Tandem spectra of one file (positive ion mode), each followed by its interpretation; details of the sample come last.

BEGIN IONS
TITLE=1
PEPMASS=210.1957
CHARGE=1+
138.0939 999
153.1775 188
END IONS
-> Composition C12H24N3+; not identified further. A better scan would help confirm this. Much of the strong signal is not assigned to this ion. Eluted at 66.2 min.

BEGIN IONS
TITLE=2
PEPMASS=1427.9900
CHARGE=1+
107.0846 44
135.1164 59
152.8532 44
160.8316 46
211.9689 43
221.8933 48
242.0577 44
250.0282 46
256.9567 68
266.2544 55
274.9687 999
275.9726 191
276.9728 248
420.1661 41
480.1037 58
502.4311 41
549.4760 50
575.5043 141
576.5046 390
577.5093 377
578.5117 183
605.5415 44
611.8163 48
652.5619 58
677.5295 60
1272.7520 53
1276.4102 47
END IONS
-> Ion formula probably C79H145O17P2+. This spectrum alone may not be enough to confirm it. Eluted at 66.4 min.

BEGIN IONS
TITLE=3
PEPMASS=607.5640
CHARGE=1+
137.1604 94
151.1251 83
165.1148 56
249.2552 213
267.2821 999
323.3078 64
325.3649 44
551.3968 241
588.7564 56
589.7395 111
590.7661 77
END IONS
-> Composition C39H75O4+; not identified further. A better scan would help confirm this. Eluted at 65.9 min.

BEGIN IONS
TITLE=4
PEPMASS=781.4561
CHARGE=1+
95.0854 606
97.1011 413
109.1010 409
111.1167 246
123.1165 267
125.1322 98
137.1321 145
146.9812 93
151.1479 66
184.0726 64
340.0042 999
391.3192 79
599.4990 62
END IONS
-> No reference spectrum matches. No confident formula. Small ions: 151.1479 C11H19+, 137.1321 C10H17+, 125.1322 C9H17+, 123.1165 C9H15+, 111.1167 C8H15+, 109.1010 C8H13+, 97.1011 C7H13+, 95.0854 C7H11+. Eluted at 66.5 min.

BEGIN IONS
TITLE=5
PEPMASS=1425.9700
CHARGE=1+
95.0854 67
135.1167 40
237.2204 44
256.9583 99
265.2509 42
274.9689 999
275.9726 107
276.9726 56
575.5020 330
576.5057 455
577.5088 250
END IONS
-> A weak lead: CL 68:3, C77H144O17P2, [M+Na]+. Eluted at 66.1 min.

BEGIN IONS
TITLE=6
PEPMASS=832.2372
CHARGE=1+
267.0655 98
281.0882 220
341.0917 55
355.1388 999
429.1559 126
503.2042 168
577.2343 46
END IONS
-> Reads as siloxane background ion. A better scan would help confirm this. Eluted at 65.7 min.

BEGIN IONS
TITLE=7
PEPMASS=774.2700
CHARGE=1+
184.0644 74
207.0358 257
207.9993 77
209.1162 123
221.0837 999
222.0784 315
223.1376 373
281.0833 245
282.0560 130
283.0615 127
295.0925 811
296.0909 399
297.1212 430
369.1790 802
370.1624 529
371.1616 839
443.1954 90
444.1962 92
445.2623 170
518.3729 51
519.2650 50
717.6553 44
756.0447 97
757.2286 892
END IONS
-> Reads as siloxane background ion. A better scan would help confirm this. Eluted at 65.9 min.

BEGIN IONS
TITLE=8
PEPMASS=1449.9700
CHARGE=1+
95.0854 55 C7H11+
256.9580 106 C3H8NaO8P2+
265.2520 49 C18H33O+
274.9688 999 C3H10NaO9P2+
573.4868 78
575.5019 390
601.5179 376
603.5333 69
END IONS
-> Ion formula probably C79H144NaO17P2+. Eluted at 66.4 min.

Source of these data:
Organism: Homo sapiens
MS platform: LTQ Orbitrap Velos
Preparation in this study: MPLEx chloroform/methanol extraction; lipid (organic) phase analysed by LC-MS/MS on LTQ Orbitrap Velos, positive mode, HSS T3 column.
Run details: extract: MPLEx chloroform/methanol, organic phase; treatment: icMERS-CoV infection; method: lipidomics, positive mode, LTQ Orbitrap Velos, HSS T3 column; material: primary human airway epithelial cells; time: 0 h
Data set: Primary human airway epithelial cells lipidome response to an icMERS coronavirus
